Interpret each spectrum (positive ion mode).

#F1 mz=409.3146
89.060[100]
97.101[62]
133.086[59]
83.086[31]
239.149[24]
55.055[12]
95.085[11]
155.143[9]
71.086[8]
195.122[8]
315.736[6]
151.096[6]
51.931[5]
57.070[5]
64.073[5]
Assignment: Likely formula C21H44O7 ([M+H]+, ion C21H45O7+). Class: Organooxygen compounds. (p = 0.98). Eluted at 4.6 min.
Annotated peaks: 55.055 = C4H7+ | 57.070 = C4H9+ | 71.086 = C5H11+ | 83.086 = C6H11+ | 89.060 = C4H9O2+ | 95.085 = C7H11+ | 97.101 = C7H13+ | 133.086 = C6H13O3+ | 151.096 = C6H15O4+ | 155.143 = C10H19O+ | 195.122 = C8H19O5+ | 239.149 = C10H23O6+ (C11H22O lost)
Chance of each structure for C21H44O7 [M+H]+: CCCCCCCCCC(O)COCCOCCOCCOCCOCCO (9%) | OCCCCCCCCCCCOCCOCCOCCOCCOCCO (in silico) (5%) | none of these (86%)

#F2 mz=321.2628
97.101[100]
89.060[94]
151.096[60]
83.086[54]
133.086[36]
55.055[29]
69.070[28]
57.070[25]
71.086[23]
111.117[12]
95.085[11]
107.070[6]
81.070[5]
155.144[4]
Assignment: Likely formula C17H36O5 ([M+H]+, ion C17H37O5+). Class: Organooxygen compounds. (p = 0.99). Eluted at 4.5 min.
Annotated peaks: 55.055 = C4H7+ | 57.070 = C4H9+ | 69.070 = C5H9+ | 71.086 = C5H11+ | 81.070 = C6H9+ | 83.086 = C6H11+ | 95.085 = C7H11+ | 97.101 = C7H13+ | 107.070 = C4H11O3+ | 111.117 = C8H15+ | 151.096 = C6H15O4+ (C11H22O lost)
Chance of each structure for C17H36O5 [M+H]+: 11-[2-[2-(2-hydroxyethoxy)ethoxy]ethoxy]undecan-1-ol, OCCCCCCCCCCCOCCOCCOCCO (6%) | 1-[2-[2-(2-hydroxyethoxy)ethoxy]ethoxy]undecan-2-ol, CCCCCCCCCC(O)COCCOCCOCCO (5%) | none of these (89%)

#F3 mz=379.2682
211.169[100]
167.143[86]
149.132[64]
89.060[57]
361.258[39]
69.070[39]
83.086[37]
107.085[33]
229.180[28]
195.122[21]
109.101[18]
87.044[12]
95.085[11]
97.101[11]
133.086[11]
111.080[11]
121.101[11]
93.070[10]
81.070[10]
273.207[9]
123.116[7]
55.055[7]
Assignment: Neutral losses: H2O to 361.258. Candidate ion formulas, none certain: C19H39O7+ 0.94. The first would be C19H38O7 as [M+H]+. If C19H39O7+: peaks explained: 361.258 C19H37O6+, 273.207 C15H29O4+, 229.180 C13H25O3+, 195.122 C8H19O5+, 167.143 C11H19O+, 149.132 C11H17+, 133.086 C6H13O3+, 123.116 C9H15+, 121.101 C9H13+, 111.080 C7H11O+, 109.101 C8H13+, 107.085 C8H11+, 97.101 C7H13+, 95.085 C7H11+, 93.070 C7H9+, 89.060 C4H9O2+, 87.044 C4H7O2+, 83.086 C6H11+, 81.070 C6H9+, 69.070 C5H9+, 55.055 C4H7+. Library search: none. Eluted at 4.5 min.

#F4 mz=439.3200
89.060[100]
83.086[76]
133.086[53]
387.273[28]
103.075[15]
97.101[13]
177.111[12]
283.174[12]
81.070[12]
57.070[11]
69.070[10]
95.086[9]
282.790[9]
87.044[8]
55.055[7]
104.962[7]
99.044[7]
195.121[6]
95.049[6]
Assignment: Tentative composition C29H43O3+. The call may need more than this one scan. (p = 0.60). Eluted at 4.3 min.
Annotated peaks: 55.055 = C4H7+ | 57.070 = C4H9+ | 69.070 = C5H9+ | 81.070 = C6H9+ | 83.086 = C6H11+ | 87.044 = C4H7O2+ | 95.049 = C6H7O+ | 95.086 = C7H11+ | 97.101 = C7H13+ | 99.044 = C5H7O2+ | 103.075 = C5H11O2+

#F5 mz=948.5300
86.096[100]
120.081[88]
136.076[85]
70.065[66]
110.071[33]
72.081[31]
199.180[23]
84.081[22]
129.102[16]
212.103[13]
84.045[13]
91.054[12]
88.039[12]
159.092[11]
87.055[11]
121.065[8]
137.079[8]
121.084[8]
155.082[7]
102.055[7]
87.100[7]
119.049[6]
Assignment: By mass alone: 159.092 C10H11N2+, 155.082 C7H11N2O2+, 136.076 C8H10NO+, 129.102 C6H13N2O+, 121.065 C8H9O+, 120.081 C8H10N+, 110.071 C5H8N3+, 102.055 C4H8NO2+, 91.054 C7H7+, 88.039 C3H6NO2+, 87.055 C3H7N2O+, 86.096 C5H12N+, 84.081 C5H10N+, 84.045 C4H6NO+, 72.081 C4H10N+, 70.065 C4H8N+. Formula: undetermined. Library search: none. Eluted at 4.5 min.

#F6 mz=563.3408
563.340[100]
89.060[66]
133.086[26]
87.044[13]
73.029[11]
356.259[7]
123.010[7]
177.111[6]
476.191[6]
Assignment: Likely formula C23H47NO13 ([M+NH4]+, ion C23H51N2O13+). (p = 0.83). Eluted at 4.4 min.
Annotated peaks: 73.029 = C3H5O2+ | 87.044 = C4H7O2+ | 89.060 = C4H9O2+ | 133.086 = C6H13O3+ | 177.111 = C8H17O4+ | 563.340 = C23H51N2O13+ (precursor)
Chance of each structure for C23H47NO13 [M+NH4]+: NC(=O)OCCOCCOCCOCCOCCOCCOCCOCCOCCOCCOCCO (in silico) (21%) | none of these (79%)

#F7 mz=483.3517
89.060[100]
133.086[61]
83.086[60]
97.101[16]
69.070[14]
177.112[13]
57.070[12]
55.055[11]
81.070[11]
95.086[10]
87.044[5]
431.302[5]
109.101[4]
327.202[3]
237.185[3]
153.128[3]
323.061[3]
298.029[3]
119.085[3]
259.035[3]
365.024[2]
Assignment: Tentative composition C24H51O9+. This ion alone may not settle the call. (p = 0.80). Eluted at 4.4 min.
Annotated peaks: 55.055 = C4H7+ | 57.070 = C4H9+ | 69.070 = C5H9+ | 81.070 = C6H9+ | 83.086 = C6H11+ | 87.044 = C4H7O2+ | 89.060 = C4H9O2+ | 95.086 = C7H11+ | 97.101 = C7H13+ | 109.101 = C8H13+ | 133.086 = C6H13O3+ | 177.112 = C8H17O4+ | 431.302 = C23H43O7+ (CH8O2 lost)

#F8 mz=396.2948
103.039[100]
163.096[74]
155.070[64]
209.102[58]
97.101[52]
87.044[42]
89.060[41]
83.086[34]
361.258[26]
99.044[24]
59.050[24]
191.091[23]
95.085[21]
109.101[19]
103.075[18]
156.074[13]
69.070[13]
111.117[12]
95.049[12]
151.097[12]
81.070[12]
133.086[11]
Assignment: Likely formula C19H38O7 ([M+NH4]+, ion C19H42NO7+). This scan alone may not settle the call. (p = 0.77). Eluted at 4.7 min.
Annotated peaks: 59.050 = C3H7O+ | 69.070 = C5H9+ | 81.070 = C6H9+ | 83.086 = C6H11+ | 87.044 = C4H7O2+ | 89.060 = C4H9O2+ | 95.049 = C6H7O+ | 95.085 = C7H11+ | 97.101 = C7H13+ | 99.044 = C5H7O2+ | 103.039 = C4H7O3+ | 103.075 = C5H11O2+ | 109.101 = C8H13+ | 111.117 = C8H15+ | 133.086 = C6H13O3+ | 151.097 = C6H15O4+ | 155.070 = C8H11O3+ | 163.096 = C7H15O4+ | 191.091 = C8H15O5+ | 209.102 = C8H17O6+ (C11H25NO lost) | 361.258 = C19H37O6+ (H2O + NH3 lost)

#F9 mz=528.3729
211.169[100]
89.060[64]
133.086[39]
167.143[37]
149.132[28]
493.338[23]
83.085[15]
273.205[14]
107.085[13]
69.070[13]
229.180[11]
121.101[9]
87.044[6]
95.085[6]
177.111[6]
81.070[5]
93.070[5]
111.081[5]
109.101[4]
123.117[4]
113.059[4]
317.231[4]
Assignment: By mass alone: 167.143 C11H19O+, 149.132 C11H17+, 133.086 C6H13O3+, 121.101 C9H13+, 107.085 C8H11+, 95.085 C7H11+, 89.060 C4H9O2+, 87.044 C4H7O2+, 83.085 C6H11+, 81.070 C6H9+, 69.070 C5H9+. Candidate ion formulas, none certain: C25H54NO10+ 0.42. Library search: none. Eluted at 4.6 min.

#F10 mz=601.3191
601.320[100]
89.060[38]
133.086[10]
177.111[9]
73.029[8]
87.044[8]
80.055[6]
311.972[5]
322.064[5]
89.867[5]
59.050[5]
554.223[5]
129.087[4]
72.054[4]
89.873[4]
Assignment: Tentatively OCCOCCOCCOCCOCCOCCOCCOCCOCCOCCOCCOc1ccccc1 (C28H50O12, [M+Na]+). Class: Phenol ethers. This ion alone may not settle the call. (p = 0.62). Eluted at 4.2 min.
Annotated peaks: 59.050 = C3H7O+ | 73.029 = C3H5O2+ | 87.044 = C4H7O2+ | 89.060 = C4H9O2+ | 133.086 = C6H13O3+ | 177.111 = C8H17O4+ | 601.320 = C28H50NaO12+ (precursor)

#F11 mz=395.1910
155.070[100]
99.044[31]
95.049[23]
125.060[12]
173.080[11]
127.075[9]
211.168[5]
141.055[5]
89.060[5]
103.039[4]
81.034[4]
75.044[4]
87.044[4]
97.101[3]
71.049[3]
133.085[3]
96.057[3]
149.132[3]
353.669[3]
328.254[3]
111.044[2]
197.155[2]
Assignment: Likely formula C17H30O10 ([M+H]+, ion C17H31O10+). (p = 0.78). Eluted at 4.7 min.
Annotated peaks: 89.060 = C4H9O2+ | 95.049 = C6H7O+ | 99.044 = C5H7O2+ | 125.060 = C7H9O2+ | 127.075 = C7H11O2+ | 141.055 = C7H9O3+ | 155.070 = C8H11O3+ | 173.080 = C8H13O4+
Chance of each structure for C17H30O10 [M+H]+: COCC1OC(OC2C3COC(O3)C(OC)C2OC)C(OC)C(OC)C1O (in silico) (10%) | COCC1OC(OC2C3COC(O3)C(O)C2OC)C(OC)C(OC)C1OC (in silico) (3%) | COCC1OC(OC2C=C(OC)C(O)OC2CO)C(OC)C(OC)C1OC (3%) | COCC1OC(OC2C3COC(O3)C(OC)C2OC)C(O)C(OC)C1OC (in silico) (3%) | none of these (81%)

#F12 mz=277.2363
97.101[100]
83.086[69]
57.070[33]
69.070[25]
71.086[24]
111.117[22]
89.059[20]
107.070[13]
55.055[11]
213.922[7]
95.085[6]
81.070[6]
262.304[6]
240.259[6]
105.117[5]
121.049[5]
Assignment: Tentative composition C15H33O4+. (p = 0.51). Eluted at 4.5 min.
Annotated peaks: 55.055 = C4H7+ | 57.070 = C4H9+ | 69.070 = C5H9+ | 71.086 = C5H11+ | 81.070 = C6H9+ (C9H24O4 lost) | 83.086 = C6H11+ (C9H22O4 lost) | 95.085 = C7H11+ (C8H22O4 lost) | 97.101 = C7H13+ (C8H20O4 lost) | 107.070 = C4H11O3+ (C11H22O lost) | 111.117 = C8H15+ (C7H18O4 lost) | 121.049 = C4H9O4+ (C11H24 lost)

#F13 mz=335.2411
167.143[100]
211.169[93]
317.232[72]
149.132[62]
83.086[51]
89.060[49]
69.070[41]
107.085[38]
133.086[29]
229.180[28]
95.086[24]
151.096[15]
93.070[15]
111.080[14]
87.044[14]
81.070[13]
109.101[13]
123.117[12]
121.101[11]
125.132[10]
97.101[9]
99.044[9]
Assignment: By mass alone: 167.143 C11H19O+, 151.096 C6H15O4+, 149.132 C11H17+, 133.086 C6H13O3+, 125.132 C9H17+, 123.117 C9H15+, 121.101 C9H13+, 111.080 C7H11O+, 109.101 C8H13+, 107.085 C8H11+, 99.044 C5H7O2+, 97.101 C7H13+, 95.086 C7H11+, 93.070 C7H9+, 89.060 C4H9O2+, 87.044 C4H7O2+, 83.086 C6H11+, 81.070 C6H9+, 69.070 C5H9+. Formula: undetermined. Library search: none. Eluted at 4.4 min.

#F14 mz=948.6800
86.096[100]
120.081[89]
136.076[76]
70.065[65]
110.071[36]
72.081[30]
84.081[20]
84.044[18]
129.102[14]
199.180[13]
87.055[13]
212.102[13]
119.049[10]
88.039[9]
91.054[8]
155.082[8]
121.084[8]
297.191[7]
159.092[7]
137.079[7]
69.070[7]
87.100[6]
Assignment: By mass alone: 159.092 C10H11N2+, 155.082 C7H11N2O2+, 136.076 C8H10NO+, 129.102 C6H13N2O+, 120.081 C8H10N+, 110.071 C5H8N3+, 91.054 C7H7+, 88.039 C3H6NO2+, 87.055 C3H7N2O+, 86.096 C5H12N+, 84.081 C5H10N+, 84.044 C4H6NO+, 72.081 C4H10N+, 70.065 C4H8N+, 69.070 C5H9+. Formula: undetermined. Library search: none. Eluted at 4.6 min.

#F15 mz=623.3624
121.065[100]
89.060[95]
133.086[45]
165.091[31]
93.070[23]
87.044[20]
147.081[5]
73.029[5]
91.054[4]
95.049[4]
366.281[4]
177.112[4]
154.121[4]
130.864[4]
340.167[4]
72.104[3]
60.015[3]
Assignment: [M+H]+ of C30H54O13, probably OCCOCCOCCOCCOCCOCCOCCOCCOCCOCCOCCOCCOc1ccccc1. Class: Phenol ethers. (p = 0.72). Eluted at 4.3 min.
Annotated peaks: 73.029 = C3H5O2+ | 87.044 = C4H7O2+ | 89.060 = C4H9O2+ from *CCOCCO | 91.054 = C7H7+ | 93.070 = C7H9+ | 95.049 = C6H7O+ from *Oc1ccccc1 | 121.065 = C8H9O+ from *CCOc1ccccc1 | 133.086 = C6H13O3+ from *CCOCCOCCO | 147.081 = C10H11O+ | 165.091 = C10H13O2+ from *CCOCCOc1ccccc1
Chance of each structure for C30H54O13 [M+H]+: OCCOCCOCCOCCOCCOCCOCCOCCOCCOCCOCCOCCOc1ccccc1 (72%) | none of these (28%)

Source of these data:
Sample origin: Homo sapiens
Mass spectrometer: Q Exactive
Preparation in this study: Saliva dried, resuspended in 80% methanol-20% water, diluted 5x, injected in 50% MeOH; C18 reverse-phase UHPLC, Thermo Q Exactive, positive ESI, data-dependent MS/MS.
Sample metadata: time: 16:00 h; extract: 80% methanol; material: saliva
Dataset: SEED - Saliva Dataset
Repository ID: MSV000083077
